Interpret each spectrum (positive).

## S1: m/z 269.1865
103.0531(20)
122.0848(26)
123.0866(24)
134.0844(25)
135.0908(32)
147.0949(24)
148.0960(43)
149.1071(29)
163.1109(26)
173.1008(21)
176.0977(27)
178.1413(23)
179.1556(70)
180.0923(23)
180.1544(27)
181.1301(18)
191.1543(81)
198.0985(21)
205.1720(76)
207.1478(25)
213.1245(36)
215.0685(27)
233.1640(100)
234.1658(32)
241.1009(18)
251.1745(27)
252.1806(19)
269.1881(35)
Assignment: Ion C14H25N2O3+, likely [M+H]+ of C14H24N2O3; structure open. Retention 5.4 min.

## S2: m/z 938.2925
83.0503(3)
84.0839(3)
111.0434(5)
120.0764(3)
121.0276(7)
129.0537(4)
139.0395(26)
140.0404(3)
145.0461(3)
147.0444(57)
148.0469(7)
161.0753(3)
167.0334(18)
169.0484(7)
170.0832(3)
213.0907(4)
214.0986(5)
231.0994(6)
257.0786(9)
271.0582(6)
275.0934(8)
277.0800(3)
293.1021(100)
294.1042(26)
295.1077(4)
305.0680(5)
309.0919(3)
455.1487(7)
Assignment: Ion C42H52NO23+, likely [M+NH4]+ of C42H48O23; structure open. Confidence 0.88. Retention 5.4 min.
Structure candidates for C42H48O23 [M+NH4]+, most likely first: CC1OC(OCC2OC(OC3=Cc4c(cc(O)cc4OC4OC(CO)C(O)C(O)C4O)OC3c3cc(O)c(O)c(O)c3)C(O)C(O)C2O)C(O)C(O)C1OC(=O)C=Cc1ccc(O)cc1 0.13; CC1OC(OCC2OC(OC3=Cc4c(cc(O)cc4OC4OC(CO)C(O)C(O)C4O)OC3c3cc(O)c(O)c(O)c3)C(O)C(O)C2O)C(O)C(OC(=O)C=Cc2ccc(O)cc2)C1O 0.04; not listed 0.83
Peak formulas, by exact mass: 111.0434 C6H7O2+; 121.0276 C7H5O2+; 139.0395 C7H7O3+; 147.0444 C9H7O2+; 167.0334 C8H7O4+; 169.0484 C8H9O4+; 271.0582 C15H11O5+; 293.1021 C15H17O6+; 455.1487 C28H23O6+

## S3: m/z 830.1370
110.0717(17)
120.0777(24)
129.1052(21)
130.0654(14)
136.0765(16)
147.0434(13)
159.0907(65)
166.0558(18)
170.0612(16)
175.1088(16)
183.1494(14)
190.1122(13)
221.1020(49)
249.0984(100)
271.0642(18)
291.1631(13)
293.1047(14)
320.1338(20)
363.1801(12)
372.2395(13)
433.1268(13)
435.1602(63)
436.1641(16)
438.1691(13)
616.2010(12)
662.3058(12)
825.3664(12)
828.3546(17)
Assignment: By mass alone: 136.0765 C8H10NO+, 130.0654 C9H8N+. Commonly read as 136.0765 (tyrosine immonium), though other structures fit. Retention 5.6 min.

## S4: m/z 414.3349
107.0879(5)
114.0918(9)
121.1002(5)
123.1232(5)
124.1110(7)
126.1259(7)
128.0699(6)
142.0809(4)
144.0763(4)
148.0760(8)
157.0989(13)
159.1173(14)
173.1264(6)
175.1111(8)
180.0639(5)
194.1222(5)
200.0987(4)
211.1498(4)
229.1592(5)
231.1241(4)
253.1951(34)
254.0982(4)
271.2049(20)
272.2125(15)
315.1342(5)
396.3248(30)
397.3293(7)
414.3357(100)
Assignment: Tentatively Solasodine, CC1CCC2(NC1)OC1CC3C4CC=C5CC(O)CCC5(C)C4CCC3(C)C1C2C (C27H43NO2, [M+H]+). Likely class: Steroids and steroid derivatives. Confidence 0.61. Retention 5.7 min.
Structure candidates for C27H43NO2 [M+H]+, most likely first: Solasodine, CC1CCC2(NC1)OC1CC3C4CC=C5CC(O)CCC5(C)C4CCC3(C)C1C2C 0.61; CC1CCNC2(C1)OC1CC3C4CC=C5CC(O)CCC5(C)C4CCC3(C)C1C2C 0.04; CC1CCC2C(C)C3C(CC4C5CC=C6CC(O)CCC6(C)C5CCC43C)ON2C1 0.03; not listed 0.32
Peak formulas, by exact mass: 114.0918 C6H12NO+; 121.1002 C9H13+; 124.1110 C8H14N+; 128.0699 C6H10NO2+; 148.0760 C9H10NO+; 159.1173 C12H15+; 175.1111 C12H15O+; 229.1592 C16H21O+; 231.1241 C14H17NO2+•; 253.1951 C19H25+; 271.2049 C19H27O+; 272.2125 C19H28O+•; 396.3248 C27H42NO+; 414.3357 C27H44NO2+ (precursor)

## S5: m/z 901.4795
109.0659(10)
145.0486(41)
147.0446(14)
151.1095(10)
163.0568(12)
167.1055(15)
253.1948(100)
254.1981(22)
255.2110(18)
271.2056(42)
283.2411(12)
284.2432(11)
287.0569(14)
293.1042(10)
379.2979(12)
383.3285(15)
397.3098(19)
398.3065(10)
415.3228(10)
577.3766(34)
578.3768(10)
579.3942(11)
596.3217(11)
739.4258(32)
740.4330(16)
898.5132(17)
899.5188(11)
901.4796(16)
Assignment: [M+H-H2O]+ of C45H74O19; a weak lead is CC(CCC1(O)OC2CC3C4CC=C5CC(OC6OC(CO)C(OC7OC(CO)C(O)C(O)C7O)C(O)C6O)CCC5(C)C4CCC3(C)C2C1C)COC1OC(CO)C(O)C(O)C1O or something close to it. Likely class: Steroids and steroid derivatives. Confidence 0.52. Retention 5.7 min.
Structure candidates for C45H74O19 [M+H-H2O]+, most likely first: CC(CCC1(O)OC2CC3C4CC=C5CC(OC6OC(CO)C(O)C(O)C6OC6OC(CO)C(O)C(O)C6O)CCC5(C)C4CCC3(C)C2C1C)COC1OC(CO)C(O)C(O)C1O 0.04; Melongoside O, CC(CCC1(O)OC2CC3C4CC=C5CC(OC6OC(CO)C(O)C(OC7OC(CO)C(O)C(O)C7O)C6O)CCC5(C)C4CCC3(C)C2C1C)COC1OC(CO)C(O)C(O)C1O 0.04; CC(CCC1(O)OC2CC3C4CC=C5CC(OC6OC(CO)C(OC7OC(CO)C(O)C(O)C7O)C(O)C6O)CCC5(C)C4CCC3(C)C2C1C)COC1OC(CO)C(O)C(O)C1O 0.04; not listed 0.88
Peak formulas, by exact mass: 109.0659 C7H9O+; 145.0486 C6H9O4+; 147.0446 C9H7O2+; 167.1055 C10H15O2+; 253.1948 C19H25+; 255.2110 C19H27+; 271.2056 C19H27O+; 283.2411 C21H31+; 287.0569 C15H11O6+; 379.2979 C27H39O+; 383.3285 C27H43O+; 397.3098 C27H41O2+; 415.3228 C27H43O3+; 577.3766 C33H53O8+; 578.3768 C33H54O8+•; 596.3217 C31H48O11+•; 739.4258 C39H63O13+; 740.4330 C39H64O13+•; 901.4796 C45H73O18+ (precursor)

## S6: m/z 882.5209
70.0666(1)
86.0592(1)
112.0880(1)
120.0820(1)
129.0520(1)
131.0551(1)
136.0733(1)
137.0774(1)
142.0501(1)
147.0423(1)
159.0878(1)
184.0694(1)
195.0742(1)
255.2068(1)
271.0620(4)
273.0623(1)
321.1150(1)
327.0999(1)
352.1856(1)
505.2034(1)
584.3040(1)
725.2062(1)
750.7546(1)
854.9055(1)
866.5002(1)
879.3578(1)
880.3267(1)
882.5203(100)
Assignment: By mass alone: 142.0501 C6H8NO3+, 86.0592 C4H8NO+. Retention 5.7 min.

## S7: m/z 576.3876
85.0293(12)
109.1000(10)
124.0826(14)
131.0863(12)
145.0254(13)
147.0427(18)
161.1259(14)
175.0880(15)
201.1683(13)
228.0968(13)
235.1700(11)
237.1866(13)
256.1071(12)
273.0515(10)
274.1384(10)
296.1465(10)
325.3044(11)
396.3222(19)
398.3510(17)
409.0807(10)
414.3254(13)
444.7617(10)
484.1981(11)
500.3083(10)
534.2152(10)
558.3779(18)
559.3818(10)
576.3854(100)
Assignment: Best ion formula, uncertain: C33H54NO7+. This scan alone may not settle the call. Retention 5.7 min.

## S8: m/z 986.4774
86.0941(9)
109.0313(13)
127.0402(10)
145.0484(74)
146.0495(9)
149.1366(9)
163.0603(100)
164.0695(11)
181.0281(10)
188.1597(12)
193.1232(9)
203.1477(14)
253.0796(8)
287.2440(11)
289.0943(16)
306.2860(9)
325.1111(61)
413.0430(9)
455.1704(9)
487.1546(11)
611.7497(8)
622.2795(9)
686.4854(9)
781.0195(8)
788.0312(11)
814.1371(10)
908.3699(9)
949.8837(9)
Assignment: Best ion formula, uncertain: C44H76NO23+. This ion alone may not settle the call. Confidence 0.78. Retention 6.6 min.
Peak formulas, by exact mass: 145.0484 C6H9O4+; 163.0603 C6H11O5+; 164.0695 C9H10NO2+; 193.1232 C12H17O2+; 289.0943 C15H15NO5+•; 325.1111 C12H21O10+; 455.1704 C25H27O8+; 487.1546 C32H23O5+; 686.4854 C37H68NO10+

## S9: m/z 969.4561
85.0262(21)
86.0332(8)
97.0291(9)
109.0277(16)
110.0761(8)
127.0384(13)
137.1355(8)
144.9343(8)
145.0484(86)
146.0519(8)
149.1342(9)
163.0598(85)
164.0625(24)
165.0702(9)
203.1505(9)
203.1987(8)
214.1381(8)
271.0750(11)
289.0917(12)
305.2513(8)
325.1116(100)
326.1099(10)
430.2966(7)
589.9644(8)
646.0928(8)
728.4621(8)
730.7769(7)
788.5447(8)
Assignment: Ion C44H73O23+, likely [M+H]+ of C44H72O23; structure open. Likely class: Prenol lipids. Confidence 0.79. Retention 6.6 min.
Structure candidates for C44H72O23 [M+H]+, most likely first: C=C1CC2CCC3C(C)(C(=O)OC4OC(CO)C(O)C(O)C4OC4OC(CO)C(O)C(O)C4O)CCCC3(C)C2CCC1(C)OC1OC(CO)C(O)C(OC2OC(CO)C(O)C(O)C2O)C1O 0.10; C=C1CC2CCC3C(C)(C(=O)OC4OC(CO)C(O)C(O)C4O)CCCC3(C)C2CCC1(C)OC1OC(CO)C(O)C(OC2OC(CO)C(O)C(O)C2O)C1OC1OC(CO)C(O)C(O)C1O 0.09; C=C1CC2CCC3C(C)(C(=O)OC4OC(CO)C(O)C(O)C4O)CCCC3(CC)C2CCC1OC1OC(CO)C(O)C(OC2OC(CO)C(O)C(O)C2O)C1OC1OC(CO)C(O)C(O)C1O 0.07; C=C1CCC2C(CCOC3OC(CO)C(O)C(OC4OC(CO)C(O)C(O)C4O)C3OC3OC(CO)C(O)C(O)C3O)(CCC3C(C)(C(=O)OC4OC(CO)C(O)C(O)C4O)CCCC23C)C1 0.05; C=C1CC2CCC3C(C)(C(=O)OC4OC(CO)C(O)C(OC5OC(CO)C(O)C(O)C5O)C4OC4OC(CO)C(O)C(O)C4O)CCCC3(C)C2CCC1(C)OC1OC(CO)C(O)C(O)C1O 0.04; not listed 0.65
Peak formulas, by exact mass: 97.0291 C5H5O2+; 109.0277 C6H5O2+; 127.0384 C6H7O3+; 145.0484 C6H9O4+; 163.0598 C6H11O5+; 165.0702 C13H9+; 271.0750 C19H11O2+; 289.0917 C12H17O8+; 325.1116 C12H21O10+

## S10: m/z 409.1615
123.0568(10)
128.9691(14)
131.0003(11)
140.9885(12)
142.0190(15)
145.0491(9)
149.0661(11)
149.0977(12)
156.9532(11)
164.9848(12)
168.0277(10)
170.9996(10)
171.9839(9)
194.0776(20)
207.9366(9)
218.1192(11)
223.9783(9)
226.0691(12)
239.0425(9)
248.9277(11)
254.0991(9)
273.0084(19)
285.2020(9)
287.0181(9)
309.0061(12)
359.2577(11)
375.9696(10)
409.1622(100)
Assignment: Best ion formula, uncertain: C22H26NaO6+. This ion alone may not settle the call. Much of the strong signal is not assigned to this ion. Retention 7.4 min.

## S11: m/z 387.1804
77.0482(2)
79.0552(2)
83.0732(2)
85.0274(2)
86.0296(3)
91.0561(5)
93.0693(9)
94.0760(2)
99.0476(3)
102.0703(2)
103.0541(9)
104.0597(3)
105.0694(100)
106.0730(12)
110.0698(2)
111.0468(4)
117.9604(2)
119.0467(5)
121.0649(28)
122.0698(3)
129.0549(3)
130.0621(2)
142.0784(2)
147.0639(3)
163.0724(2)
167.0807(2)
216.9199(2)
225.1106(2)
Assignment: Ion C22H27O6+, likely [M+H]+ of C22H26O6; structure open. Confidence 0.89. Retention 7.4 min.
Structure candidates for C22H26O6 [M+H]+, most likely first: Cc1ccc(C2OC3COC(c4ccc(C)cc4)OC3C(C(O)CO)O2)cc1 0.51; Cc1ccc(C2OCC(C3OC(c4ccc(C)cc4)OC3C(O)CO)O2)cc1 0.05; Cc1ccc(C2OCC(C(O)C(O)C3COC(c4ccc(C)cc4)O3)O2)cc1 0.04; not listed 0.40
Peak formulas, by exact mass: 93.0693 C7H9+; 103.0541 C8H7+; 105.0694 C8H9+; 121.0649 C8H9O+

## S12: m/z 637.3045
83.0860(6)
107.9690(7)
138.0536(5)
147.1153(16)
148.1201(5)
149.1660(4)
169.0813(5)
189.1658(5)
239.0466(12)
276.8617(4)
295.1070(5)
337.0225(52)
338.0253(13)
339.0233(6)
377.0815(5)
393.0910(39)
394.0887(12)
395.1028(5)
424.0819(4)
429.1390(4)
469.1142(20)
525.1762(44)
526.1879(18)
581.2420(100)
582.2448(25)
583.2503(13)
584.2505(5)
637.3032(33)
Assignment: Best ion formula, uncertain: C33H51O8P2+. Confidence 0.58. Retention 11.0 min.
Structure candidates for C33H50O8P2 [M+H]+, most likely first: CC(C)(C)c1ccc(OP2(=O)OCC3(CO2)COP(=O)(Oc2ccc(C(C)(C)C)cc2C(C)(C)C)OC3)c(C(C)(C)C)c1 0.47; not listed 0.53
Peak formulas, by exact mass: 83.0860 C6H11+; 239.0466 C11H12O4P+; 395.1028 C15H25O8P2+; 469.1142 C21H27O8P2+; 525.1762 C25H35O8P2+; 526.1879 C25H36O8P2+•; 581.2420 C29H43O8P2+; 637.3032 C33H51O8P2+ (precursor)

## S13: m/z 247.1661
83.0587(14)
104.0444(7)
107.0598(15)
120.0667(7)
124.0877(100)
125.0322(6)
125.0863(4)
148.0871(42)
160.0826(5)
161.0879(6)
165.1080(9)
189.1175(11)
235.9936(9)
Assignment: Composition C12H19N6+; not identified further. This scan alone may not settle the call. Confidence 0.94. Retention 11.9 min.
Peak formulas, by exact mass: 107.0598 C6H7N2+; 124.0877 C6H10N3+; 148.0871 C8H10N3+

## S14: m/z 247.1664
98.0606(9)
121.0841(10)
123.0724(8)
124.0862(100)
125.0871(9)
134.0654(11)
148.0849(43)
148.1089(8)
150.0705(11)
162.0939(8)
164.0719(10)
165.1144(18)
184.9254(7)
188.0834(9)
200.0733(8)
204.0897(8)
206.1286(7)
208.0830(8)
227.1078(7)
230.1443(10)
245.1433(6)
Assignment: Composition C12H19N6+; not identified further. This scan alone may not settle the call. Confidence 0.93. Retention 12.4 min.
Peak formulas, by exact mass: 124.0862 C6H10N3+; 165.1144 C8H13N4+

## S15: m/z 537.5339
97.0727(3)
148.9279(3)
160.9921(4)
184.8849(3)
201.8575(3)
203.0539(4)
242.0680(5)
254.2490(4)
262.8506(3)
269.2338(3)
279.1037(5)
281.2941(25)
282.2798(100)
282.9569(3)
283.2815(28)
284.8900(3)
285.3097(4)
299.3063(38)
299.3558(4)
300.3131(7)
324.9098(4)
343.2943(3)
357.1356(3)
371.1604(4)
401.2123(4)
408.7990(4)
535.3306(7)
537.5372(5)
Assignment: Ion C34H69N2O2+, likely [M+H]+ of C34H68N2O2; structure open. This scan alone may not settle the call. Confidence 0.74. Retention 12.7 min.
Structure candidates for C34H68N2O2 [M+H]+, most likely first: N-[2-(hexadecanoylamino)ethyl]hexadecanamide, CCCCCCCCCCCCCCCC(=O)NCCNC(=O)CCCCCCCCCCCCCCC 0.21; 2-hexyl-N-[2-(2-hexyldecanoylamino)ethyl]decanamide, CCCCCCCCC(CCCCCC)C(=O)NCCNC(=O)C(CCCCCC)CCCCCCCC 0.03; not listed 0.76
Peak formulas, by exact mass: 281.2941 C18H37N2+; 282.2798 C18H36NO+; 299.3063 C18H39N2O+; 537.5372 C34H69N2O2+ (precursor)

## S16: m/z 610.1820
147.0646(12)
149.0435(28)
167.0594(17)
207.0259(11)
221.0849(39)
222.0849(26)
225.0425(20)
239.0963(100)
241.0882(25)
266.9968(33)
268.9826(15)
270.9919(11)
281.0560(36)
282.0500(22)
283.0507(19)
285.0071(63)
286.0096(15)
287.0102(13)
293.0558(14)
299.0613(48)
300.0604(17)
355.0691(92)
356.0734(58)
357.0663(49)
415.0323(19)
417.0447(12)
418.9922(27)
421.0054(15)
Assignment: Reads as siloxane background ion. Confidence 0.95. Retention 14.6 min.

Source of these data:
Organism or sample type: Solanum tuberosum
MS platform: maXis Impact
Study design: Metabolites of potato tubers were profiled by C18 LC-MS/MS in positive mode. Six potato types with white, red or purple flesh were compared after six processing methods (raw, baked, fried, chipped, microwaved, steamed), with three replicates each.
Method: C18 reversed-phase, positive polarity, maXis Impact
Material: potato tuber
Treatment: Chips
Flesh color: Red
Strain: Mountain Rose
Data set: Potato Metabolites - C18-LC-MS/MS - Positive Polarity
